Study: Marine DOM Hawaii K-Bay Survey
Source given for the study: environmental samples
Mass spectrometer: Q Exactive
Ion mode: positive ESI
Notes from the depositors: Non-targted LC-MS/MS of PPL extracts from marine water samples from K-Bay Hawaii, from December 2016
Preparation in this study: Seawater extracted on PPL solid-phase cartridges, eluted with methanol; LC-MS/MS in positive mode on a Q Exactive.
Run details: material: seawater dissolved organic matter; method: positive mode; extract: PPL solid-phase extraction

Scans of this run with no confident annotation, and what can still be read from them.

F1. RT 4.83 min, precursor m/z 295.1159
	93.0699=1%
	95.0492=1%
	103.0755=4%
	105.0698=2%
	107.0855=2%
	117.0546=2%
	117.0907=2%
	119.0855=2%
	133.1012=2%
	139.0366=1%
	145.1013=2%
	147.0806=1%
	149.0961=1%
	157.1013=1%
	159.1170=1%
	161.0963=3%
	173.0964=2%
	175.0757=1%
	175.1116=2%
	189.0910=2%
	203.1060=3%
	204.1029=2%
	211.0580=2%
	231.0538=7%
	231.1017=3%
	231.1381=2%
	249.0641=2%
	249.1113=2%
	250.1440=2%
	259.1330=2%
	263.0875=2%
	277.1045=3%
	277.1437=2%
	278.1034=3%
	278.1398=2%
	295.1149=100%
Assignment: Mass differences fit H2O to 277.1045, CH2O2 to 249.1113. Fragments with one fitting formula: 159.1170 C12H15+, 157.1013 C12H13+, 145.1013 C11H13+, 133.1012 C10H13+, 119.0855 C9H11+, 117.0546 C5H9O3+, 107.0855 C8H11+, 105.0698 C8H9+, 93.0699 C7H9+.

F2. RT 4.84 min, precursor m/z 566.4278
	86.0965=2%
	96.0808=14% C6H10N+
	97.0650=1%
	113.1074=6% C6H13N2+
	114.0914=52% C6H12NO+
	115.0946=3%
	132.1022=2%
	208.1810=4% C12H22N3+
	209.1649=42% C12H21N2O+
	210.1488=1%
	210.1683=5%
	226.1918=13% C12H24N3O+
	227.1755=4% C12H23N2O2+
	227.1953=2%
	228.1594=17% C12H22NO3+
	229.1624=2%
	321.2657=3%
	322.2485=29% C18H32N3O2+
	323.2526=7%
	339.2759=7% C18H35N4O2+
	340.2615=2%
	341.2426=5% C18H33N2O4+
	342.2491=2%
	434.3494=2% C24H44N5O2+
	435.3332=20% C24H43N4O3+
	436.3366=6%
	452.3603=3% C24H46N5O3+
	453.3430=6% C24H45N4O4+
	454.3457=2%
	548.4175=44% C30H54N5O4+ (loss of H2O)
	549.4206=21%
	566.4280=100% C30H56N5O5+ precursor
Assignment: [M+H]+ of C30H55N5O5; best candidate, uncertain: O=C1CCCCCNC(=O)CCCCCNC(=O)CCCCCNC(=O)CCCCCNC(=O)CCCCCN1. Confidence 0.57.
Candidates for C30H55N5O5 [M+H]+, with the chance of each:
O=C1CCCCCNC(=O)CCCCCNC(=O)CCCCCNC(=O)CCCCCNC(=O)CCCCCN1 (57%)
something else (43%)

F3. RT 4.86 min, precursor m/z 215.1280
	79.0545=8% C6H7+
	81.0339=5% C5H5O+
	81.0701=7% C6H9+
	85.0650=11% C5H9O+
	87.0442=20% C4H7O2+
	91.0543=28% C7H7+
	93.0700=51% C7H9+
	94.0732=6%
	95.0492=20% C6H7O+
	95.0856=9% C7H11+
	99.0442=46% C5H7O2+
	105.0700=11% C8H9+
	107.0857=12% C8H11+
	109.1013=14% C8H13+
	113.0599=6% C6H9O2+
	119.0856=64% C9H11+ (loss of C2H8O4)
	120.0891=9%
	123.0441=11%
	123.0805=8% C8H11O+ (loss of C3H8O3)
	127.0754=12% C7H11O2+ (loss of C4H8O2)
	130.0652=67%
	133.1012=100% C10H13+ (loss of CH6O4)
	134.1046=16%
	137.0599=5% C8H9O2+ (loss of C3H10O2)
	137.0962=65% C9H13O+ (loss of C2H6O3)
	138.0995=7%
	147.0805=16% C10H11O+ (loss of CH8O3)
	151.1119=91% C10H15O+ (loss of CH2O2 + H2O)
	152.1151=16%
	155.1067=6% C9H15O2+ (loss of C2H4O2)
	161.0968=5% C11H13O+ (loss of 3 H2O)
	165.0912=39% C10H13O2+ (loss of CH6O2)
	166.0946=8%
	179.1068=79% C11H15O2+ (loss of 2 H2O)
	180.1101=14%
	197.1171=16% C11H17O3+ (loss of H2O)
Assignment: Tentatively the lipid FA 11:2;O2 (C11H18O4, [M+H]+). Confidence 0.55.

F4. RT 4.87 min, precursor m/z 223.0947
	81.0700=3% C6H9+
	91.0543=3% C7H7+
	93.0700=7% C7H9+
	95.0493=10% C6H7O+
	105.0702=5% C8H9+
	107.0857=5% C8H11+
	109.0649=9% C7H9O+
	111.0438=3% C6H7O2+
	117.0703=3% C9H9+
	119.0856=4% C9H11+
	121.0648=9% C8H9O+
	121.1013=4% C9H13+
	123.0804=3% C8H11O+
	131.0856=4% C10H11+ (loss of H5NaO4)
	135.0807=5% C9H11O+ (loss of CH5NaO3)
	135.1167=3%
	136.0756=3%
	137.0961=3% C9H13O+ (loss of CH3NaO3)
	145.1012=5%
	147.0800=4% C10H11O+ (loss of H5NaO3)
	149.0597=3% C9H9O2+ (loss of CH7NaO2)
	149.0963=7% C10H13O+ (loss of H3NaO3)
	151.0755=4% C9H11O2+ (loss of CH5NaO2)
	159.1172=4%
	163.0755=8% C10H11O2+ (loss of H5NaO2)
	163.1118=9%
	165.0547=5%
	165.0912=5% C10H13O2+ (loss of H3NaO2)
	177.0912=11%
	177.1269=4%
	181.0861=5% C10H13O3+ (loss of H3NaO)
	187.1122=3%
	192.1017=7%
	205.0855=6%
	205.1223=10%
	223.0945=100% C10H16NaO4+ precursor
Assignment: Best ion formula, uncertain: C10H16NaO4+. Confidence 0.68.

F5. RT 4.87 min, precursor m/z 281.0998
	79.0543=2% C6H7+
	83.0495=2% C5H7O+
	93.0699=2% C7H9+
	95.0491=2% C6H7O+
	97.0650=4% C6H9O+
	105.0700=2% C8H9+
	107.0858=2% C8H11+
	109.0649=2% C7H9O+
	115.0755=15% C6H11O2+
	119.0855=2% C9H11+
	124.0758=2%
	133.1014=2% C10H13+
	135.0804=2% C9H11O+
	143.0854=2% C11H11+
	147.0805=2% C10H11O+
	147.1168=2%
	149.0958=2% C10H13O+
	151.0754=2% C9H11O2+
	157.1011=2%
	161.0965=3% C11H13O+
	173.1178=9% C9H17O3+
	175.0755=2% C11H11O2+
	175.1117=3%
	177.0908=2% C11H13O2+
	189.0909=3% C12H13O2+ (loss of H5NaO4)
	191.1064=2%
	203.1067=4%
	217.1226=5%
	235.1334=3%
	236.1295=2%
	245.1175=3%
	246.1151=2%
	249.0727=3% C11H14NaO5+ (loss of CH4O)
	263.1271=7%
	264.1247=5%
	281.0994=100% C12H18NaO6+ precursor
Assignment: Best ion formula, uncertain: C12H18NaO6+. Confidence 0.76.
Candidates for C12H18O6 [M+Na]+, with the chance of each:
triethyl (E)-prop-1-ene-1,2,3-tricarboxylate, CCOC(=O)C=C(CC(=O)OCC)C(=O)OCC (13%)
something else (87%)

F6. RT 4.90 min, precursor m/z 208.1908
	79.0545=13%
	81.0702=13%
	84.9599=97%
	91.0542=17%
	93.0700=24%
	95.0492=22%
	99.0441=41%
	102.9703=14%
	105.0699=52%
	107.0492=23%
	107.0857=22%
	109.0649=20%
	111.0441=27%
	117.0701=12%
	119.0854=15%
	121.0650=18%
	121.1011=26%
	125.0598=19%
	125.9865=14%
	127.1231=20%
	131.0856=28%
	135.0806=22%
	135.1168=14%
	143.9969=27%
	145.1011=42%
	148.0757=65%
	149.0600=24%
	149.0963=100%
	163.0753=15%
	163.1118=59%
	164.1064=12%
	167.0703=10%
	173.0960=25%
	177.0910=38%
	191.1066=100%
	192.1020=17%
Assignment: Reads as inorganic or metal-containing ion. This scan alone may not settle the call. Confidence 0.78.

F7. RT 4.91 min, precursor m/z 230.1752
	79.0544=8% C6H7+
	81.0700=6% C6H9+
	91.0544=8% C7H7+
	93.0701=29% C7H9+
	95.0858=11% C7H11+
	97.0650=6% C6H9O+
	99.0442=12% C5H7O2+
	107.0855=18% C8H11+
	109.1010=8% C8H13+
	111.0443=9% C6H7O2+
	111.0806=7% C7H11O+
	113.0595=9% C6H9O2+
	113.0711=18%
	115.0755=6%
	117.0700=8% C9H9+
	119.0854=6% C9H11+
	121.1014=10% C9H13+
	125.0961=6% C8H13O+
	131.0856=8% C10H11+ (loss of C2H13NO3)
	133.1012=7% C10H13+ (loss of C2H11NO3)
	135.0805=76% C9H11O+ (loss of C3H13NO2)
	139.0753=25%
	139.1118=11% C9H15O+ (loss of C3H9NO2)
	149.0964=18% C10H13O+ (loss of C2H11NO2)
	152.0793=7%
	153.0911=68% C9H13O2+ (loss of C3H11NO)
	163.0756=17%
	167.1069=97% C10H15O2+ (loss of C2H9NO)
	177.0908=16%
	181.0860=100%
	185.1327=8%
	188.1072=6%
	194.1543=6% C12H20NO+ (loss of 2 H2O)
	195.1017=35%
	199.0966=34%
	213.1124=25%
Assignment: Ion C12H24NO3+, likely [M+NH4]+ of C12H20O3; structure open. Confidence 0.74.

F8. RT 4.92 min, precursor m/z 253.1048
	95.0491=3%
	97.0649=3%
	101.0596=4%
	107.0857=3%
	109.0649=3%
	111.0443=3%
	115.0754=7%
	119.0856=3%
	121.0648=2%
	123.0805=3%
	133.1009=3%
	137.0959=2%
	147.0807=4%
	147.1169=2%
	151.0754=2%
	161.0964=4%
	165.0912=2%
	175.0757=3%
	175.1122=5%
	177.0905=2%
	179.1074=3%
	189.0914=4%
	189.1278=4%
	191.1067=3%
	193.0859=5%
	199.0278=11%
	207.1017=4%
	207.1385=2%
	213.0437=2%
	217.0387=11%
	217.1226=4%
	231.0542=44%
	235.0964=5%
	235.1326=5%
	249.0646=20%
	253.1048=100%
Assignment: Best ion formula, uncertain: C11H18NaO5+. This scan alone may not settle the call.

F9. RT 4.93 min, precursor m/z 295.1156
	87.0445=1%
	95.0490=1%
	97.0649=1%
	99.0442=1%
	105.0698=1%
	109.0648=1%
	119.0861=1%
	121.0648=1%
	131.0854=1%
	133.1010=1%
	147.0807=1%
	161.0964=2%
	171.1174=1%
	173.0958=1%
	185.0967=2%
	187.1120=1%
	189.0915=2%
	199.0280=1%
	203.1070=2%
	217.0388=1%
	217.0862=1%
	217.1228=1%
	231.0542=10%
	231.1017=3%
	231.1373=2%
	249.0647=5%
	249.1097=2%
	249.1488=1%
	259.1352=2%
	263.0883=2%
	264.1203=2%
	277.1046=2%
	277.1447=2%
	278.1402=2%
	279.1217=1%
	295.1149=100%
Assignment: Mass differences fit H2O to 277.1046, CH2O2 to 249.1097. Fragments with one fitting formula: 171.1174 C13H15+, 133.1010 C10H13+, 131.0854 C10H11+, 119.0861 C9H11+, 105.0698 C8H9+, 87.0445 C4H7O2+.

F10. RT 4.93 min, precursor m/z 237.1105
	81.0701=2% C6H9+
	93.0700=2% C7H9+
	95.0491=2% C6H7O+
	105.0698=2% C8H9+
	107.0853=2% C8H11+
	111.0442=2% C6H7O2+
	117.0699=2% C9H9+
	121.0648=4% C8H9O+
	121.1012=1% C9H13+
	131.0856=3% C10H11+
	133.0648=2% C9H9O+
	133.1015=2% C10H13+
	135.0807=3% C9H11O+
	135.1170=2% C10H15+
	137.0596=2% C8H9O2+
	141.0543=2% C7H9O3+ (loss of C4H9NaO)
	145.1016=2% C11H13+ (loss of H5NaO4)
	149.0964=4% C10H13O+ (loss of CH5NaO3)
	159.0806=3% C11H11O+ (loss of H7NaO3)
	160.0687=2%
	161.0956=2% C11H13O+ (loss of H5NaO3)
	163.0758=7% C10H11O2+ (loss of CH7NaO2)
	173.0962=2%
	177.0910=14% C11H13O2+ (loss of H5NaO2)
	178.0965=2%
	179.1067=3% C11H15O2+ (loss of H3NaO2)
	191.1065=3%
	193.0853=2%
	195.1021=2% C11H15O3+ (loss of H3NaO)
	197.0785=3% C8H14NaO4+ (loss of C3H4)
	197.1173=7% C11H17O3+ (loss of HNaO)
	201.0915=2%
	205.0854=6%
	219.1018=6%
	220.1344=1%
	237.1101=100% C11H18NaO4+ precursor
Assignment: Best ion formula, uncertain: C11H18NaO4+. This ion alone may not settle the call. Confidence 0.89.

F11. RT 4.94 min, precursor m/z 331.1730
	93.0697=1% C7H9+
	95.0496=2% C6H7O+
	105.0699=1% C8H9+
	107.0489=1% C7H7O+
	107.0856=1% C8H11+
	109.0648=1% C7H9O+
	111.0442=2% C6H7O2+
	113.0598=2% C6H9O2+
	119.0855=1% C9H11+
	121.0648=2% C8H9O+
	123.0805=1% C8H11O+
	127.0753=1% C7H11O2+
	135.0804=1% C9H11O+
	137.0596=1% C8H9O2+
	139.0757=2% C8H11O2+
	149.0598=3% C9H9O2+
	149.0963=1% C10H13O+
	153.0548=4% C8H9O3+
	167.0704=3% C9H11O3+
	177.0907=1% C11H13O2+
	179.1070=1% C11H15O2+
	181.0864=2% C10H13O3+
	185.1149=22% C8H18NaO3+
	186.1182=2%
	197.1172=2% C11H17O3+
	199.0964=2%
	201.0908=1%
	205.0862=2%
	219.1023=2%
	237.1111=2%
	247.0964=5%
	251.1281=1%
	265.1072=3%
	279.1229=6%
	297.1324=3%
	331.1724=100% C14H28NaO7+ precursor
Assignment: Best ion formula, uncertain: C14H28NaO7+. Confidence 0.56.

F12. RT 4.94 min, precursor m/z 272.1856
	79.0544=15% C6H7+
	81.0700=21% C6H9+
	85.0287=18% C4H5O2+
	85.0650=14% C5H9O+
	95.0492=20% C6H7O+
	95.0855=25% C7H11+
	97.0650=16% C6H9O+
	99.0441=24% C5H7O2+
	109.0649=21% C7H9O+
	111.0441=29% C6H7O2+
	113.0597=20% C6H9O2+
	115.0390=13% C5H7O3+
	117.0700=14% C9H9+
	119.0856=14% C9H11+
	121.0648=22% C8H9O+
	123.0803=27% C8H11O+
	125.0596=14% C7H9O2+
	127.0753=39% C7H11O2+
	131.0857=19% C10H11+
	135.0804=18% C9H11O+
	149.0964=31% C10H13O+
	155.0708=21% C8H11O3+
	159.0807=15% C11H11O+
	163.0758=51%
	177.0912=100% C11H13O2+ (loss of C3H13NO2)
	181.0864=31%
	191.1064=31% C12H15O2+ (loss of C2H11NO2)
	195.1015=47% C11H15O3+ (loss of C3H11NO)
	205.0862=60%
	209.1172=37% C12H17O3+ (loss of C2H9NO)
	219.1018=23%
	223.0969=54%
	231.0541=41%
	237.1122=89%
	249.0644=18%
	255.1219=35%
Assignment: Best ion formula, uncertain: C14H26NO4+. Confidence 0.53.

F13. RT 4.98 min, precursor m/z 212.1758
	79.0545=3%
	81.0701=3%
	85.0286=3%
	91.0542=3%
	93.0700=9% C7H9+
	95.0856=3%
	97.0649=3%
	99.0442=3%
	107.0492=2%
	107.0856=8% C8H11+
	109.1012=3%
	111.0441=5%
	111.0806=4%
	117.0701=3%
	121.1013=5% C9H13+ (loss of C2H9N3O)
	125.0963=3%
	131.0855=3%
	135.0805=24%
	139.0753=8%
	139.1118=6% C9H15O+ (loss of C2H7N3)
	145.0429=3%
	149.0963=9%
	152.1435=37% C10H18N+ (loss of CH4N2O)
	153.0553=3%
	153.0912=25%
	153.1469=5%
	163.0754=5%
	167.1068=24%
	170.1541=100% C10H20NO+ (loss of CH2N2)
	171.1576=14%
	177.0912=7%
	181.0512=3%
	181.0860=28%
	195.1022=6%
	199.0965=4%
	212.1759=79% C11H22N3O+ precursor
Assignment: Ion C11H22N3O+, likely [M+H]+ of C11H21N3O; structure open. Confidence 0.70.

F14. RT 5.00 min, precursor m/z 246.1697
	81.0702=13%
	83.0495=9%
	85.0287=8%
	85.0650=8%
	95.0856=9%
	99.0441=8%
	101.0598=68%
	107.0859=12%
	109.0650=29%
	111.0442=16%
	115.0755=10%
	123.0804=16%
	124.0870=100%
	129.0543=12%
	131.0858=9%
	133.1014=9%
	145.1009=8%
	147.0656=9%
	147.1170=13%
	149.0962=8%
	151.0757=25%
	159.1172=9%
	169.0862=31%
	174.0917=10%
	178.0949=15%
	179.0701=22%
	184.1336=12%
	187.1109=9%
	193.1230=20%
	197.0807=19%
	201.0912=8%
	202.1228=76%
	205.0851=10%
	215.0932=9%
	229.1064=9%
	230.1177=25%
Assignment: Fragments with one fitting formula: 95.0856 C7H11+, 85.0650 C5H9O+, 85.0287 C4H5O2+, 83.0495 C5H7O+, 81.0702 C6H9+.

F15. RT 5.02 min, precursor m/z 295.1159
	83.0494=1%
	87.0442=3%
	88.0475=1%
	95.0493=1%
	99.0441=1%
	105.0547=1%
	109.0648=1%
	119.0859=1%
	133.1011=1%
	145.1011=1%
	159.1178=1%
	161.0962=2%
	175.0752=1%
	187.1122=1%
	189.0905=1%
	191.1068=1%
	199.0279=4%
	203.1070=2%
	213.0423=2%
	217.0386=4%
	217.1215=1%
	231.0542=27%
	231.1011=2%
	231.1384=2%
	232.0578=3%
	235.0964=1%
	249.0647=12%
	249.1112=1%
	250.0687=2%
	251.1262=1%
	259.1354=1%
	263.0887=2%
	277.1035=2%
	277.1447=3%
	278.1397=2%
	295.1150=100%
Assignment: Fragments with one fitting formula: 119.0859 C9H11+, 87.0442 C4H7O2+.

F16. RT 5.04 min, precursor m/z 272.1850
	81.0701=20% C6H9+
	83.0494=13% C5H7O+
	91.0542=14% C7H7+
	95.0494=15% C6H7O+
	95.0857=27% C7H11+
	97.0648=18% C6H9O+
	99.0443=18% C5H7O2+
	107.0856=13% C8H11+
	109.0649=15% C7H9O+
	111.0440=24% C6H7O2+
	113.0598=20% C6H9O2+
	121.0649=22% C8H9O+
	121.1012=14% C9H13+
	123.0807=20% C8H11O+
	125.0600=13% C7H9O2+
	127.0754=18% C7H11O2+
	131.0857=13% C10H11+
	135.0803=19% C9H11O+
	149.0962=27% C10H13O+
	159.0806=13% C11H11O+
	163.0755=30%
	177.0911=75% C11H13O2+ (loss of C3H13NO2)
	181.0858=40%
	191.1065=26% C12H15O2+ (loss of C2H11NO2)
	195.1017=39% C11H15O3+ (loss of C3H11NO)
	199.0272=16%
	205.0858=42%
	209.1168=30% C12H17O3+ (loss of C2H9NO)
	217.0387=16%
	219.1018=26%
	223.0970=50%
	227.1278=13% C12H19O4+ (loss of C2H7N)
	231.0542=100%
	237.1122=72%
	249.0648=38%
	255.1220=23%
Assignment: Best ion formula, uncertain: C14H26NO4+. Confidence 0.53.
